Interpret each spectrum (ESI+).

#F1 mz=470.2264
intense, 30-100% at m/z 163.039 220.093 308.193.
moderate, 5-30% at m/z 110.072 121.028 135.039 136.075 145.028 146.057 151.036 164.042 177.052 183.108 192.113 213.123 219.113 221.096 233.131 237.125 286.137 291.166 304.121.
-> [M+H]+ of C25H31N3O6; probably Di-caffeoyl-spermidine, O=C(C=Cc1ccc(O)c(O)c1)NCCCCNCCCNC(=O)C=Cc1ccc(O)c(O)c1 or a near isomer. Estimated probability 0.84. Elutes at 205 s.
Peaks:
  237.125 = C15H15N3+•
  233.131 = C18H17+
  219.113 = C12H15N2O2+
  213.123 = C10H17N2O3+
  192.113 = C10H14N3O+
  163.039 = C9H7O3+
  145.028 = C9H5O2+
  136.075 = C8H10NO+
  135.039 = C3H7N2O4+
  121.028 = C7H5O2+
  110.072 = C5H8N3+
Candidates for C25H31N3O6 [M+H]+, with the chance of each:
  Di-caffeoyl-spermidine, O=C(C=Cc1ccc(O)c(O)c1)NCCCCNCCCNC(=O)C=Cc1ccc(O)c(O)c1, p=0.45
  NCCCCN(CCCNC(=O)C=Cc1ccc(O)c(O)c1)C(=O)C=Cc1ccc(O)c(O)c1, p=0.11
  NCCCCNCCCN(C(=O)C=Cc1ccc(O)c(O)c1)C(=O)C=Cc1ccc(O)c(O)c1, p=0.10
  NCCCN(CCCCNC(=O)C=Cc1ccc(O)c(O)c1)C(=O)C=Cc1ccc(O)c(O)c1, p=0.08
  something else, p=0.26

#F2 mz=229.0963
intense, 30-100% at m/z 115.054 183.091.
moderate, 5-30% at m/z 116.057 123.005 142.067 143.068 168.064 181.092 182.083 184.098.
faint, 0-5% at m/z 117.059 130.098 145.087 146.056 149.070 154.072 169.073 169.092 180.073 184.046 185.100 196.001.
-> Likely CC1=NC(C(=O)O)Cc2c1[nH]c1ccccc21 (C13H12N2O2, [M+H]+). Estimated probability 0.70. Elutes at 187 s.
Peaks:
  184.098 = C12H12N2+•
  183.091 = C12H11N2+ (loss of CH2O2)
  182.083 = C12H10N2+•
  115.054 = C9H7+ (loss of C4H6N2O2)
Candidates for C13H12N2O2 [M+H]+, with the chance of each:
  CC1=NC(C(=O)O)Cc2c1[nH]c1ccccc21, p=0.70
  something else, p=0.30

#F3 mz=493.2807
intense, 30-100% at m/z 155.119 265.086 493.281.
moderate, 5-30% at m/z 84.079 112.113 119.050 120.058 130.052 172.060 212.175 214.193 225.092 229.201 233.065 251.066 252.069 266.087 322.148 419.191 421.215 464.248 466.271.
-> Tentatively O=C1C2c3cc(ccc3OC2c2ccc(O)cc2)C2CC(O)=NCCCN1CCCCNCCCN2 or a related isomer (C28H36N4O4, [M+H]+). A better scan would help confirm this. Estimated probability 0.51. Elutes at 199 s.
Peaks:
  493.281 = C28H37N4O4+ precursor
  466.271 = C27H36N3O4+ (loss of HCN)
  265.086 = C17H13O3+
  229.201 = C11H25N4O+
  212.175 = C11H22N3O+
  172.060 = C7H10NO4+
  130.052 = C8H6N2+•
  119.050 = C8H7O+
Candidates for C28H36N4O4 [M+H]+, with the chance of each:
  O=C1C2c3cc(ccc3OC2c2ccc(O)cc2)C2CC(O)=NCCCN1CCCCNCCCN2, p=0.30
  O=C1CC2NCCCCNCCCN(CCCN1)C(=O)C1c3cc2ccc3OC1c1ccc(O)cc1, p=0.07
  O=C1CC2NCCCNCCCCN(CCCN1)C(=O)C=Cc1ccc(O)c(c1)Oc1ccc2cc1, p=0.06
  O=C1CC2NCCCNCCCCN(CCCN1)C(=O)C1c3c(cccc32)OC1c1ccc(O)cc1, p=0.05
  something else, p=0.52

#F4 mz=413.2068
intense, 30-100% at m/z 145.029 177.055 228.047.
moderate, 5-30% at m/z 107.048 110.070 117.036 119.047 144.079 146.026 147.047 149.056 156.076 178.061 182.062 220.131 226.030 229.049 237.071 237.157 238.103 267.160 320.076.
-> C23H29N2O5+; most likely C23H28N2O5 as [M+H]+. No structure assigned. Elutes at 249 s.

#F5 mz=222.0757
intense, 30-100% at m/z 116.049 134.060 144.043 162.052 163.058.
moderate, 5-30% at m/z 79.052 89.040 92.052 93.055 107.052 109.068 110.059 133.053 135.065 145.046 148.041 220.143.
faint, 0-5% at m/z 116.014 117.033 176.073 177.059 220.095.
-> Best ion formula, uncertain: C11H12NO4+. A better scan would help confirm this. Elutes at 206 s.

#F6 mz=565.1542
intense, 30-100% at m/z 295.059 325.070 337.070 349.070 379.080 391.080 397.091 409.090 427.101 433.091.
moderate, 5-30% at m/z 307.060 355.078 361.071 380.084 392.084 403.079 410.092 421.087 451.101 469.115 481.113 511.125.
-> Composition C26H29O14+; not identified further. Likely class: Flavonoids. Estimated probability 1.00. Elutes at 199 s.
Peaks:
  511.125 = C26H23O11+ (loss of 3 H2O)
  481.113 = C25H21O10+ (loss of CH8O4)
  451.101 = C24H19O9+ (loss of C2H10O5)
  433.091 = C24H17O8+ (loss of C2H12O6)
  427.101 = C22H19O9+ (loss of C4H10O5)
  403.079 = C23H15O7+ (loss of C3H14O7)
  397.091 = C21H17O8+ (loss of C5H12O6)
  355.078 = C19H15O7+
  337.070 = C19H13O6+
  325.070 = C18H13O6+
  307.060 = C18H11O5+
  295.059 = C17H11O5+

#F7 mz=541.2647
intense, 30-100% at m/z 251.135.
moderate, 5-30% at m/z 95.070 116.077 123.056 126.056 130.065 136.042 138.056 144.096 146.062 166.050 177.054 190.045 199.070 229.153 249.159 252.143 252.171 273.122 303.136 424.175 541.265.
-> By mass alone: 130.065 C9H8N+, 126.056 C6H8NO2+. Elutes at 245 s.

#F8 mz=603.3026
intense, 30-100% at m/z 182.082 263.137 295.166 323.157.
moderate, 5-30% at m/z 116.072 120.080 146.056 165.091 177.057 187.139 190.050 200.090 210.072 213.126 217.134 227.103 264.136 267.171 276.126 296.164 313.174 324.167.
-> Best ion formula, uncertain: C30H43N4O9+. Estimated probability 0.69. Elutes at 243 s.
Peaks:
  324.167 = C16H24N2O5+•
  313.174 = C15H25N2O5+
  296.164 = C19H22NO2+
  295.166 = C15H23N2O4+
  267.171 = C14H23N2O3+
  263.137 = C14H19N2O3+
  227.103 = C10H15N2O4+
  217.134 = C13H17N2O+
  213.126 = C15H17O+
  210.072 = C5H12N3O6+
  200.090 = C7H12N4O3+•
  190.050 = C10H8NO3+
  182.082 = C9H12NO3+
  177.057 = C13H7N+•
  165.091 = C10H13O2+
  146.056 = C4H8N3O3+
  120.080 = C8H10N+

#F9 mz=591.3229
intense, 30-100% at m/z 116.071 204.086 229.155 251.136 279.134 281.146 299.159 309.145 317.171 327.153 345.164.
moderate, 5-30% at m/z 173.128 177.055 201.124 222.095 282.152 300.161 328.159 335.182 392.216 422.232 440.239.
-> C26H47N4O11+; most likely C26H46N4O11 as [M+H]+. No structure assigned. Estimated probability 0.74. Elutes at 212 s.
Peaks:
  440.239 = C21H34N3O7+ (loss of C5H13NO4)
  345.164 = C15H25N2O7+
  335.182 = C14H27N2O7+
  328.159 = C12H26NO9+
  327.153 = C15H23N2O6+
  317.171 = C14H25N2O6+
  309.145 = C15H21N2O5+
  299.159 = C14H23N2O5+
  279.134 = C14H19N2O4+
  229.155 = C11H21N2O3+
  204.086 = C8H14NO5+
  201.124 = C9H17N2O3+
  177.055 = C10H9O3+
  173.128 = C8H17N2O2+
  116.071 = C5H10NO2+

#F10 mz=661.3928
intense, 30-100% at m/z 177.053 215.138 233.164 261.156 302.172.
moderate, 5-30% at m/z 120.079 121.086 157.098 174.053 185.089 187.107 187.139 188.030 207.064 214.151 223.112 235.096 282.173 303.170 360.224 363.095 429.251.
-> C33H53N6O8+; most likely C33H52N6O8 as [M+H]+. No structure assigned. A better scan would help confirm this. Estimated probability 0.90. Elutes at 239 s.
Peaks:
  360.224 = C15H30N5O5+
  303.170 = C17H23N2O3+
  233.164 = C14H21N2O+
  223.112 = C16H15O+
  215.138 = C10H19N2O3+
  188.030 = C5H6N3O5+
  187.107 = C8H15N2O3+
  185.089 = C6H11N5O2+•
  177.053 = C8H7N3O2+•
  121.086 = C5H13O3+
Candidates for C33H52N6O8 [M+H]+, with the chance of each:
  CC(C)CC(NC(=O)C(N)Cc1ccccc1)C(=O)NC(C(=O)NC(CO)C(=O)N1CCCC1C(=O)NC(C(=O)O)C(C)C)C(C)C (in silico), p=0.07
  CCC(C)C(NC(=O)C(N)Cc1ccccc1)C(=O)NC(C(=O)NC(CO)C(=O)N1CCCC1C(=O)NC(C(=O)O)C(C)C)C(C)C (in silico), p=0.04
  something else, p=0.89

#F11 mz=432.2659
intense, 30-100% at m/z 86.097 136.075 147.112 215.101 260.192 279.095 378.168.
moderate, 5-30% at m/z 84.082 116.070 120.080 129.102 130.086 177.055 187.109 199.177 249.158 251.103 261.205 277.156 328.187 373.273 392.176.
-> By mass alone: 147.112 C6H15N2O2+, 129.102 C6H13N2O+, 116.070 C5H10NO2+, 86.097 C5H12N+. Commonly read as 86.097 (leucine or isoleucine immonium), though other structures fit. Elutes at 236 s.

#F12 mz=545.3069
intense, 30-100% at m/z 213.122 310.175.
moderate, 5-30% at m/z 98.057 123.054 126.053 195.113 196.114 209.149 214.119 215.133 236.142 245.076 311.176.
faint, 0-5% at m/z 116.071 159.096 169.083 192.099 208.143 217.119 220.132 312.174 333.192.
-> C27H41N6O6+; most likely C27H40N6O6 as [M+H]+. No structure assigned. Estimated probability 0.75. Elutes at 193 s.
Peaks:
  310.175 = C15H24N3O4+
  236.142 = C17H18N+
  217.119 = C10H13N6+
  213.122 = C10H17N2O3+
  209.149 = C8H21N2O4+
  208.143 = C11H18N3O+
  195.113 = C10H15N2O2+
  116.071 = C5H10NO2+

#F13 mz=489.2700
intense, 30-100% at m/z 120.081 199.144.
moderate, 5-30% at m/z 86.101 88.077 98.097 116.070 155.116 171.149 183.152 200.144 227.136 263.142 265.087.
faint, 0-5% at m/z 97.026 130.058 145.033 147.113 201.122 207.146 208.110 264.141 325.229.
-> Best ion formula, uncertain: C25H37N4O6+. Estimated probability 0.54. Elutes at 214 s.
Peaks:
  265.087 = C17H13O3+
  263.142 = C19H19O+
  200.144 = C14H18N+
  199.144 = C10H19N2O2+
  171.149 = C9H19N2O+
  120.081 = C8H10N+
  116.070 = C5H10NO2+

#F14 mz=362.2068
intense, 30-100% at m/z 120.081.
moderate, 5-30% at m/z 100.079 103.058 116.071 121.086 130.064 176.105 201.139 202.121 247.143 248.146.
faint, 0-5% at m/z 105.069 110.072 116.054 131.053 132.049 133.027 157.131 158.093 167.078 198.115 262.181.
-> Tentatively Val-Phe-Pro, CC(C)C(N)C(=O)NC(Cc1ccccc1)C(=O)N1CCCC1C(=O)O or a related isomer (C19H27N3O4, [M+H]+). Likely class: Carboxylic acids and derivatives. Estimated probability 0.52. Elutes at 203 s.
Peaks:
  247.143 = C14H19N2O2+ (loss of C5H9NO2)
  202.121 = C13H16NO+ (loss of C6H12N2O3)
  201.139 = C13H17N2+ (loss of C6H11NO4)
  130.064 = C9H8N+
  120.081 = C8H10N+
Candidates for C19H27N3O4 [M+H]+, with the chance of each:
  Val-Phe-Pro, CC(C)C(N)C(=O)NC(Cc1ccccc1)C(=O)N1CCCC1C(=O)O, p=0.07
  Phe-Val-Pro, CC(C)C(NC(=O)C(N)Cc1ccccc1)C(=O)N1CCCC1C(=O)O, p=0.05
  something else, p=0.88

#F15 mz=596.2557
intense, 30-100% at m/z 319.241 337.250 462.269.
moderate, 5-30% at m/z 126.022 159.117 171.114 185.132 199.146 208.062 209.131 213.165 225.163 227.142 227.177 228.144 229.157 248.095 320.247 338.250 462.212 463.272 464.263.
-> Tentatively 3-Sulfocholyltaurine, CC(CCC(=O)NCCS(=O)(=O)O)C1CCC2C3C(O)CC4CC(OS(=O)(=O)O)CCC4(C)C3CC(O)C12C or a related isomer (C26H45NO10S2, [M+H]+). Estimated probability 0.52. Elutes at 246 s.
Peaks:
  464.263 = C25H38NO7+ (loss of CH8O3S2)
  338.250 = C20H36NOS+
  337.250 = C24H33O+
  319.241 = C24H31+
  248.095 = C10H18NO4S+
  229.157 = C16H21O+
  227.142 = C16H19O+
  225.163 = C17H21+
  209.131 = C16H17+
  185.132 = C14H17+
  159.117 = C12H15+
  126.022 = C2H8NO3S+
Candidates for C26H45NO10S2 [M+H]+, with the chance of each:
  3-Sulfocholyltaurine, CC(CCC(=O)NCCS(=O)(=O)O)C1CCC2C3C(O)CC4CC(OS(=O)(=O)O)CCC4(C)C3CC(O)C12C, p=0.40
  CC(CCC(=O)NCCS(=O)(=O)O)C1CCC2C3C(OS(=O)(=O)O)CC4CC(O)CCC4(C)C3CC(O)C12C, p=0.13
  CC(CCC(=O)NCCS(=O)(=O)O)C1CCC2C3C(OS(=O)(=O)O)C(O)C4CC(O)CCC4(C)C3CCC12C, p=0.06
  something else, p=0.41

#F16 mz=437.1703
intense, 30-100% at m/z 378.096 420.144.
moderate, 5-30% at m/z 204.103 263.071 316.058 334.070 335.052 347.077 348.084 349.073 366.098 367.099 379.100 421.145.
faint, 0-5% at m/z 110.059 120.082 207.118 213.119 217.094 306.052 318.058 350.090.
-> Losses from the precursor: NH3 to 420.144, C3H9N to 378.096. Elutes at 249 s.

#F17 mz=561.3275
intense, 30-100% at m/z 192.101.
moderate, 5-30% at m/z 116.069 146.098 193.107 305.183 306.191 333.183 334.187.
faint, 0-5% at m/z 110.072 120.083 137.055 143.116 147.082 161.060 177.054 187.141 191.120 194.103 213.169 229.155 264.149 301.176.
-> C29H45N4O7+; most likely C29H44N4O7 as [M+H]+. No structure assigned. Estimated probability 0.89. Elutes at 248 s.
Peaks:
  306.191 = C14H28NO6+
  229.155 = C11H21N2O3+
  192.101 = C11H14NO2+
  177.054 = C10H9O3+
  137.055 = C3H9N2O4+

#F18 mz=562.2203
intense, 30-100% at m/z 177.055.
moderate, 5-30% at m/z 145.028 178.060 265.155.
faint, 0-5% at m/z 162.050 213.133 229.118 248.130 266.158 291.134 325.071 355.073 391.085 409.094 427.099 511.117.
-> C27H36N3O8S+; most likely C27H35N3O8S as [M+H]+. No structure assigned. Likely class: Cinnamic acids and derivatives. Estimated probability 0.82. Elutes at 211 s.
Peaks:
  409.094 = C19H21O8S+ (loss of C8H15N3)
  265.155 = C14H21N2O3+
  177.055 = C10H9O3+
  145.028 = C9H5O2+
Candidates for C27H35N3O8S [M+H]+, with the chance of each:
  COc1cc(C=CC(=O)NCCCCNC(=O)CC(SCC(N)C(=O)O)c2ccc(O)c(OC)c2)ccc1O (in silico), p=0.17
  something else, p=0.83

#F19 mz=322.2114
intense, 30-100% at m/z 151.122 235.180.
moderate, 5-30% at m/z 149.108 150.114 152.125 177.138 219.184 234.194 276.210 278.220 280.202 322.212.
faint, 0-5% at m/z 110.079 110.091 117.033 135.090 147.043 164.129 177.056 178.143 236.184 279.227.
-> Losses from the precursor: C2H2O to 280.202. By mass alone: 151.122 C9H15N2+. Candidate ion formulas, none certain: C17H28N3O3+ 0.38. Elutes at 171 s.

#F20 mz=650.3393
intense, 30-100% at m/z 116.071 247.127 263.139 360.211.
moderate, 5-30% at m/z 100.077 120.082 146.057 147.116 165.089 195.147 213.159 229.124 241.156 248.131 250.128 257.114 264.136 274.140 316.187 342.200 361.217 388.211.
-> C31H48N5O10+; most likely C31H47N5O10 as [M+H]+. No structure assigned. Likely class: Carboxylic acids and derivatives. Estimated probability 0.77. Elutes at 230 s.
Peaks:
  388.211 = C22H30NO5+
  360.211 = C16H30N3O6+
  342.200 = C16H28N3O5+
  316.187 = C14H26N3O5+
  263.139 = C14H19N2O3+
  257.114 = C11H17N2O5+
  250.128 = C10H20NO6+
  247.127 = C10H19N2O5+
  241.156 = C15H19N3+•
  213.159 = C11H21N2O2+
  195.147 = C9H17N5+•
  147.116 = C11H15+
  116.071 = C5H10NO2+

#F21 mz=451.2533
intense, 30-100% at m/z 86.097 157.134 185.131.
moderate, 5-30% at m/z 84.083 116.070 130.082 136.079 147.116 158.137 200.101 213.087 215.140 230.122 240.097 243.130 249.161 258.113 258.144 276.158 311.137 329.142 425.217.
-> By mass alone: 157.134 C8H17N2O+, 147.116 C11H15+, 116.070 C5H10NO2+, 86.097 C5H12N+. Commonly read as 86.097 (leucine or isoleucine immonium), though other structures fit. Elutes at 191 s.

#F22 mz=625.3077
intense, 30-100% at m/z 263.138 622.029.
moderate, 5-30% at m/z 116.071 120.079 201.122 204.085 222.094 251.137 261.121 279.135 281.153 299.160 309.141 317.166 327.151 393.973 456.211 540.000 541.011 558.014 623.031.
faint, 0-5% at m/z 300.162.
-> C29H45N4O11+; most likely C29H44N4O11 as [M+H]+. No structure assigned. Estimated probability 0.74. Elutes at 226 s.
Peaks:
  327.151 = C10H23N4O8+
  309.141 = C10H21N4O7+
  299.160 = C14H23N2O5+
  281.153 = C19H21O2+
  279.135 = C17H17N3O+•
  263.138 = C14H19N2O3+
  201.122 = C9H17N2O3+
  116.071 = C5H10NO2+

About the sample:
Species: Mus musculus
Mass spectrometer: maXis
Preparation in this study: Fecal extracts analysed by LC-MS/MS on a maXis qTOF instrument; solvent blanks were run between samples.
Material: feces
Method: maXis qTOF, LC-MS/MS
Time: 48 hours
Treatment: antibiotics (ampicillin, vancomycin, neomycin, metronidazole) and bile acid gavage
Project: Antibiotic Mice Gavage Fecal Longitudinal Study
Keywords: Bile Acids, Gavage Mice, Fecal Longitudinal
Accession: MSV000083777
